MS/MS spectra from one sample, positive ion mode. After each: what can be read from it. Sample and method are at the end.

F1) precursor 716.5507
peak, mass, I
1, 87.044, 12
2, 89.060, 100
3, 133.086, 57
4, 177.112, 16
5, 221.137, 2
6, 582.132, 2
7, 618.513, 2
Likely formula C36H74O12 ([M+NH4]+, ion C36H78NO12+). Likely class: Organooxygen compounds. Eluted at 7.6 min.
Ranked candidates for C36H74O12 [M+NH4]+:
  0.46 CCCCCCCCCCCCCCOCCOCCOCCOCCOCCOCCOCCOCCOCCOCCOCCO
  0.54 something else
Peak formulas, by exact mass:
  m/z 87.044 C4H7O2+
  m/z 89.060 C4H9O2+
  m/z 133.086 C6H13O3+
  m/z 177.112 C8H17O4+

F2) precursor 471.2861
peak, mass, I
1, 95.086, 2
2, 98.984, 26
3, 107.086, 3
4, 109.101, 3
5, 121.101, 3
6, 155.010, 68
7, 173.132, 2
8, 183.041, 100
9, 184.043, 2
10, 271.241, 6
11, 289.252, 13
Formula candidates: C25H44O6P+ (score 0.77, explains 92%). Top candidate: [M+H]+ of C25H43O6P. If C25H44O6P+: fragments: 289.252 C20H33O+, 271.241 C20H31+, 183.041 C5H12O5P+, 155.010 C3H8O5P+, 98.984 H4O4P+. Eluted at 7.5 min.

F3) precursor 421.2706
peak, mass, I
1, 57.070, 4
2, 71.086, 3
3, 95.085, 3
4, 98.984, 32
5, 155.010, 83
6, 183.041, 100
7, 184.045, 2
Best ion formula, uncertain: C21H42O6P+. Eluted at 7.6 min.
Peak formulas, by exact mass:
  m/z 98.984 H4O4P+
  m/z 155.010 C3H8O5P+
  m/z 183.041 C5H12O5P+

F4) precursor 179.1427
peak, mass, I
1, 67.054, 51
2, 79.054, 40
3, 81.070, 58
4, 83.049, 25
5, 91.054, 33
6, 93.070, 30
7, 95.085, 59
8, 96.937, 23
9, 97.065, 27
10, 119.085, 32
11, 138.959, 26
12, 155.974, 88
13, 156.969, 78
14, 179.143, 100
Composition C12H19O+; not identified further. Possibly formed in the source. Eluted at 7.5 min.
Peak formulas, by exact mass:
  m/z 67.054 C5H7+
  m/z 79.054 C6H7+
  m/z 81.070 C6H9+
  m/z 83.049 C5H7O+
  m/z 91.054 C7H7+
  m/z 93.070 C7H9+
  m/z 95.085 C7H11+
  m/z 97.065 C6H9O+
  m/z 119.085 C9H11+
  m/z 179.143 C12H19O+ precursor

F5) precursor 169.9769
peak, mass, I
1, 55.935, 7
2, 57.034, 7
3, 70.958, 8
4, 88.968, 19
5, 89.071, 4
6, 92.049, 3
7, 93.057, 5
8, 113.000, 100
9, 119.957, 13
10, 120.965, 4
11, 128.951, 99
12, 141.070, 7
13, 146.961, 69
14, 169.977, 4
Reads as inorganic or metal-containing ion. Eluted at 7.4 min.

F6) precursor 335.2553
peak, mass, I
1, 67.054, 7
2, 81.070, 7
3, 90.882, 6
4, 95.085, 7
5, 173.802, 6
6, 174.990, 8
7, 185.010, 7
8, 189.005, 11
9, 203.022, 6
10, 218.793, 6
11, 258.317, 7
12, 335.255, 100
Composition C19H36NaO3+; not identified further. This ion alone may not settle the call. Eluted at 7.5 min.

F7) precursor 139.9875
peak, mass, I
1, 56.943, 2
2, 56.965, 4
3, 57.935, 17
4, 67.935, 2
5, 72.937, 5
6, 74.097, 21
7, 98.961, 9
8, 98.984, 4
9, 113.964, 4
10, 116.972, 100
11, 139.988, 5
Reads as inorganic or metal-containing ion. Eluted at 7.4 min.

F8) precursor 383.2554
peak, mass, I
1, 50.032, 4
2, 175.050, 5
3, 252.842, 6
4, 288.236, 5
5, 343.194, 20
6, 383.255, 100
Composition C23H36NaO3+; not identified further. This ion alone may not settle the call. Eluted at 7.4 min.

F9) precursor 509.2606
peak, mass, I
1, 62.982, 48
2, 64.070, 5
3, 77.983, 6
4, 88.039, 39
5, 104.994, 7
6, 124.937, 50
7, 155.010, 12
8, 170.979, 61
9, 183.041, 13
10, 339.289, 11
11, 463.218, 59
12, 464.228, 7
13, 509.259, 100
Mass differences fit C2H6O to 463.218. By mass alone: 88.039 C3H6NO2+. Eluted at 7.7 min.

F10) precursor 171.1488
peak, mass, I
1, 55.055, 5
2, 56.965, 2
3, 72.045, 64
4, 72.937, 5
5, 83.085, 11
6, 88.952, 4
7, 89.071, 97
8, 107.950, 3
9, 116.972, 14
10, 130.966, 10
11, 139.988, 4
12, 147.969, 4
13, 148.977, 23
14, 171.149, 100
[M+H]+ of C9H18N2O; best candidate, uncertain: 3-Cyclohexyl-1,1-dimethylurea, CN(C)C(=O)NC1CCCCC1. Eluted at 7.6 min.
Ranked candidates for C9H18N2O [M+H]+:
  0.58 3-Cyclohexyl-1,1-dimethylurea, CN(C)C(=O)NC1CCCCC1
  0.42 something else
Peak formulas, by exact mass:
  m/z 55.055 C4H7+
  m/z 72.045 C3H6NO+
  m/z 83.085 C6H11+
  m/z 89.071 C3H9N2O+
  m/z 171.149 C9H19N2O+ precursor

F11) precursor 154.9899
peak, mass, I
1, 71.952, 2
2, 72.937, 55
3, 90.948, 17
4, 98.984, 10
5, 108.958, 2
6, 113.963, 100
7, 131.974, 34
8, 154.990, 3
Reads as inorganic or metal-containing ion. Eluted at 7.5 min.

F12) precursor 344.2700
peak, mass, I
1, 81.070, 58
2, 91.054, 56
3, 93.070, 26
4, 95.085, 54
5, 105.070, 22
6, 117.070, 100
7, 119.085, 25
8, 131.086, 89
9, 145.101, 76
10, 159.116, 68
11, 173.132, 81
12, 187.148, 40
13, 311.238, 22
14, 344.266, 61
By mass alone: 173.132 C13H17+, 159.116 C12H15+, 145.101 C11H13+, 131.086 C10H11+, 119.085 C9H11+, 117.070 C9H9+, 105.070 C8H9+, 95.085 C7H11+, 93.070 C7H9+, 91.054 C7H7+, 81.070 C6H9+. Formula candidates: C19H39NO2P+ (score 0.14, explains 100%). Eluted at 7.4 min.

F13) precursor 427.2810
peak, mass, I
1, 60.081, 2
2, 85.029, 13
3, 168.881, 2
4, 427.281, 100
Best ion formula, uncertain: C25H40NaO4+. Eluted at 7.5 min.
Ranked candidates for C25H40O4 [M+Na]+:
  0.12 CC(=O)OC1CCC2C3CCC4CC(C5(C)OCCO5)CCC4(C)C3CCC12C
  0.88 something else
Peak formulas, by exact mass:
  m/z 85.029 C4H5O2+
  m/z 427.281 C25H40NaO4+ precursor

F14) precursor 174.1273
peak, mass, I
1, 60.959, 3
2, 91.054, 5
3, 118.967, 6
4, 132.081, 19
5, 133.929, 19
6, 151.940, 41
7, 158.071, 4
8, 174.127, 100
Best ion formula, uncertain: C12H16N+. A better scan would help confirm this. Eluted at 7.5 min.

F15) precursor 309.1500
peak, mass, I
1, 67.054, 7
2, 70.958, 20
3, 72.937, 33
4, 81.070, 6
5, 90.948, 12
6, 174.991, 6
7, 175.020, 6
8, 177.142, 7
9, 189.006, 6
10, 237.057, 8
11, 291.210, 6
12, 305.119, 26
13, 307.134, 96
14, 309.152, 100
By mass alone: 81.070 C6H9+, 67.054 C5H7+. Eluted at 7.7 min.

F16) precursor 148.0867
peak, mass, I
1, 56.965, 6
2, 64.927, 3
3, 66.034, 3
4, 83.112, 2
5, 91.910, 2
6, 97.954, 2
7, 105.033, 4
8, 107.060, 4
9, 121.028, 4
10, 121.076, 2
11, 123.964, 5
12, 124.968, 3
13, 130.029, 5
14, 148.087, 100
Best ion formula, uncertain: C8H10N3+. Eluted at 7.6 min.

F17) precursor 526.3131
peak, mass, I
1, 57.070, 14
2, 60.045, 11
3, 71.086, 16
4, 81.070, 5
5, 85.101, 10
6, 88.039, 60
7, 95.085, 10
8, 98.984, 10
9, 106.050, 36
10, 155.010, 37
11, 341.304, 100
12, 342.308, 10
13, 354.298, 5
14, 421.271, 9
A weak lead: LPS 18:0, C24H48NO9P, [M+H]+. Eluted at 7.6 min.
Peak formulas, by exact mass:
  m/z 57.070 C4H9+
  m/z 60.045 C2H6NO+
  m/z 71.086 C5H11+
  m/z 81.070 C6H9+
  m/z 85.101 C6H13+
  m/z 88.039 C3H6NO2+
  m/z 95.085 C7H11+
  m/z 98.984 H4O4P+
  m/z 106.050 C3H8NO3+
  m/z 155.010 C3H8O5P+
  m/z 341.304 C21H41O3+
  m/z 354.298 C21H40NO3+
  m/z 421.271 C21H42O6P+

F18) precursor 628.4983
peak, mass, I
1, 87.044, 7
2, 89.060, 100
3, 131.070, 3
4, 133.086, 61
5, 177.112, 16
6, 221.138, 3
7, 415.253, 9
Tentatively CCCCCCCCCCCCCCOCCOCCOCCOCCOCCOCCOCCOCCOCCO or a related isomer (C32H66O10, [M+NH4]+). Likely class: Organooxygen compounds. Eluted at 7.7 min.
Ranked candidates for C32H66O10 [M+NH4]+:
  0.66 CCCCCCCCCCCCCCOCCOCCOCCOCCOCCOCCOCCOCCOCCO
  0.34 something else
Peak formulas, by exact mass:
  m/z 87.044 C4H7O2+
  m/z 89.060 C4H9O2+
  m/z 133.086 C6H13O3+
  m/z 177.112 C8H17O4+
  m/z 415.253 C18H39O10+

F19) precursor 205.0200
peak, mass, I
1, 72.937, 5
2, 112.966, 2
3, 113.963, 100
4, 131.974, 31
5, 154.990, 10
Reads as inorganic or metal-containing ion. Eluted at 7.5 min.

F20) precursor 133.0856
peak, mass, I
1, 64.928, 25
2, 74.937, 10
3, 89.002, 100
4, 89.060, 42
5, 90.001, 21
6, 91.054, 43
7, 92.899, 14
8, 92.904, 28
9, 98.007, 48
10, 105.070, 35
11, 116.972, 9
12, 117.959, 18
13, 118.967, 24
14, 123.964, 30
Composition C6H13O3+; not identified further. Possibly formed in the source. Much of the strong signal is not assigned to this ion. Eluted at 7.4 min.

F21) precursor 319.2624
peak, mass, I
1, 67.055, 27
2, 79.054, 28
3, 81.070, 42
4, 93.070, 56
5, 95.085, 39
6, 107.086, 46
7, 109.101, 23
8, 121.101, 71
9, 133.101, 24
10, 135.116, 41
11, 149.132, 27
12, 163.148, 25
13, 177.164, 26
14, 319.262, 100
A weak lead: FA 20:3;O methyl ester, C21H36O3, [M+H-H2O]+. Eluted at 7.6 min.
Peak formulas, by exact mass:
  m/z 67.055 C5H7+
  m/z 79.054 C6H7+
  m/z 81.070 C6H9+
  m/z 93.070 C7H9+
  m/z 95.085 C7H11+
  m/z 107.086 C8H11+
  m/z 109.101 C8H13+
  m/z 121.101 C9H13+
  m/z 133.101 C10H13+
  m/z 135.116 C10H15+
  m/z 149.132 C11H17+
  m/z 163.148 C12H19+
  m/z 177.164 C13H21+
  m/z 319.262 C21H35O2+ precursor

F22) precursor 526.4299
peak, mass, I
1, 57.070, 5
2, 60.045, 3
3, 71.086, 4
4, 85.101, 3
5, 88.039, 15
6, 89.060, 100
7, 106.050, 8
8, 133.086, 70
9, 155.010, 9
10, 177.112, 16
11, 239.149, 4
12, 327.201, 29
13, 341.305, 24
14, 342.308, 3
Likely formula C27H56O8 ([M+NH4]+, ion C27H60NO8+). Eluted at 7.4 min.
Ranked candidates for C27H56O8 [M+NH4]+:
  0.22 CCCCCCCCCCCCCOCCOCCOCCOCCOCCOCCOCCO
  0.06 CCCCCCCCCCCC(C)OCCOCCOCCOCCOCCOCCOCCO (in silico)
  0.04 CC(C)CCCCCCCCCCOCCOCCOCCOCCOCCOCCOCCO
  0.68 something else
Peak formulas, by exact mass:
  m/z 57.070 C4H9+
  m/z 71.086 C5H11+
  m/z 327.201 C14H31O8+

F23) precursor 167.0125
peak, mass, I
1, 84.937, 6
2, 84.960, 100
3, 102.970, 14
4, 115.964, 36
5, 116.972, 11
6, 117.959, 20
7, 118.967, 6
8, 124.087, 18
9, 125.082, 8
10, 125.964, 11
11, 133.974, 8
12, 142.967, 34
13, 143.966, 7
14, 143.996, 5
Reads as inorganic or metal-containing ion. Eluted at 7.4 min.

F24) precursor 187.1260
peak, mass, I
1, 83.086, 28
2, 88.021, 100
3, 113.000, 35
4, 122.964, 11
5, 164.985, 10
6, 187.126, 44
Likely formula C9H18N2S ([M+H]+, ion C9H19N2S+). Eluted at 7.6 min.
Ranked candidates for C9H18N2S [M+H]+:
  0.07 3-cyclohexyl-1,1-dimethylthiourea, CN(C)C(=S)NC1CCCCC1
  0.04 3-(2-methylpropyl)-2,3,6,7-tetrahydro-1,4-thiazepin-5-amine, CC(C)CC1CSCCC(N)=N1
  0.03 CSCC(N)=NC1CCCCC1 (in silico)
  0.86 something else
Peak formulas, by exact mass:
  m/z 83.086 C6H11+
  m/z 88.021 C3H6NS+
  m/z 187.126 C9H19N2S+ precursor

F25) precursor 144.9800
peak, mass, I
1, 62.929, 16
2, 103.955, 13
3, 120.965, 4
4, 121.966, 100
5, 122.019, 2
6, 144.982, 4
Reads as inorganic or metal-containing ion. Eluted at 7.7 min.

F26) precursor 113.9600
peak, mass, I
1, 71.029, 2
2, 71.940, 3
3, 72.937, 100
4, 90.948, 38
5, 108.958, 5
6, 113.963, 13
Reads as inorganic or metal-containing ion. Eluted at 7.6 min.

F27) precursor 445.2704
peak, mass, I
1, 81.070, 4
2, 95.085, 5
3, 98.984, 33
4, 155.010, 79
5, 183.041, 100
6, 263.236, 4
Formula candidates: C23H42O6P+ (score 0.74, explains 97%); C28H38NaO3+ (score 0.12, explains 97%); C25H42KO4+ (score 0.11, explains 97%). Top candidate: [M+H]+ of C23H41O6P. If C23H42O6P+: fragments: 263.236 C18H31O+, 183.041 C5H12O5P+, 155.010 C3H8O5P+, 98.984 H4O4P+, 95.085 C7H11+. Eluted at 7.3 min.

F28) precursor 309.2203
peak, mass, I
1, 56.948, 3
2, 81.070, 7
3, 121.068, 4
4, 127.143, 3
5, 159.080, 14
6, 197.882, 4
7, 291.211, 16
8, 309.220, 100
Best ion formula, uncertain: C22H29O+. Eluted at 7.4 min.
Ranked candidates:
  0.16 CCCC1(O)CC2C3CCc4cc(OC)ccc4C3CCC2(C)C1O as [M+H-2H2O]+
  0.04 C=CCC1=CCC2(C)CCC3c4ccc(OC)cc4CCC3C12 as [M+H]+
  0.04 CCCOCC1CC2(C)C(O)CCC2C2CCc3cc(O)ccc3C12 as [M+H-2H2O]+
  0.76 something else
Peak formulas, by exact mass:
  m/z 81.070 C6H9+
  m/z 159.080 C11H11O+
  m/z 291.211 C22H27+
  m/z 309.220 C22H29O+ precursor

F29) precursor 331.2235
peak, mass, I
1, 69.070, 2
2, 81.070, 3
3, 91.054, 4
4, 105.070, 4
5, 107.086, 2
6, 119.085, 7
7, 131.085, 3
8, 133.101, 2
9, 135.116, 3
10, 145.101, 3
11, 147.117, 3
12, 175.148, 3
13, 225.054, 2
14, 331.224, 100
A weak lead: FA 18:3;O methyl ester, C19H32O3, [M+Na]+. This ion alone may not settle the call. Eluted at 7.5 min.
Peak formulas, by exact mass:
  m/z 69.070 C5H9+
  m/z 81.070 C6H9+
  m/z 91.054 C7H7+
  m/z 105.070 C8H9+
  m/z 107.086 C8H11+
  m/z 119.085 C9H11+
  m/z 131.085 C10H11+
  m/z 133.101 C10H13+
  m/z 135.116 C10H15+
  m/z 145.101 C11H13+
  m/z 147.117 C11H15+
  m/z 175.148 C13H19+
  m/z 331.224 C19H32NaO3+ precursor

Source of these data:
Sample origin: Mus musculus
Instrument: Q Exactive
Preparation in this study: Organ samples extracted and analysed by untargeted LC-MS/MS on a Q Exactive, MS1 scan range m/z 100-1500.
Sample: material: lung; sex: female
Data set: ABX 3D Mouse Plates 22-28
Tags: 3DMouse
